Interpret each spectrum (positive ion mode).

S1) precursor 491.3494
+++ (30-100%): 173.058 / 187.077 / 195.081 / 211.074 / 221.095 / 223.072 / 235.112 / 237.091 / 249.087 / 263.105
Ranked ion formulas (unconfirmed): C25H51N2O5S+ (100% of fragment height). RT = 1457 s

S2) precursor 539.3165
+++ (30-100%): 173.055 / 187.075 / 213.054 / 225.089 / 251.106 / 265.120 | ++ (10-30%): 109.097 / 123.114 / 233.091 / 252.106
Unknown. RT = 1466 s

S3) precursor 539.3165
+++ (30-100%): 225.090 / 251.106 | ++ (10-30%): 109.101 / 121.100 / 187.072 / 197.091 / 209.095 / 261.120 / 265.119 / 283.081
Fragments with one fitting formula: 109.101 C8H13+. RT = 1485 s

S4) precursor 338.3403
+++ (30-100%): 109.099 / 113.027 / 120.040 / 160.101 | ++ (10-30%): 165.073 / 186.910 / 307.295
Best ion formula, uncertain: C22H44NO+. This scan alone may not settle the call. Much of the strong signal is not assigned to this ion. RT = 1478 s

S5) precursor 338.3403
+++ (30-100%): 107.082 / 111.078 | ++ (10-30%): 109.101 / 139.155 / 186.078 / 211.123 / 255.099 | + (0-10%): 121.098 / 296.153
The ion is C22H44NO+. Much of the strong signal is not assigned to this ion. RT = 1468 s

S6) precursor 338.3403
+++ (30-100%): 109.100 [C8H13+] | ++ (10-30%): 100.076 [C5H10NO+] / 147.877 | + (0-10%): 114.090 [C6H12NO+] / 146.835 / 288.888
The ion is C22H44NO+. This scan alone may not settle the call. RT = 1472 s

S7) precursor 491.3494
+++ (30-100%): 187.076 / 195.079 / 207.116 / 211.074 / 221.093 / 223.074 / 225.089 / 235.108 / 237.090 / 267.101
Ranked ion formulas (unconfirmed): C28H47N2O5+ (96% of fragment height). RT = 1451 s

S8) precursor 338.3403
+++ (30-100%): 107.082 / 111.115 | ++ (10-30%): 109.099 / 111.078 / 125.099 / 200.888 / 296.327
The ion is C22H44NO+. This scan alone may not settle the call. Much of the strong signal is not assigned to this ion. RT = 1457 s

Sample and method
Organism listed for the study: Environmental
MS platform: Agilent 6545 LC/Q-TOF
Sample metadata: treatment: Clonazepam; medium: GAM medium
Dataset: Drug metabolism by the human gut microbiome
Keywords: Human microbiome, drug metabolism
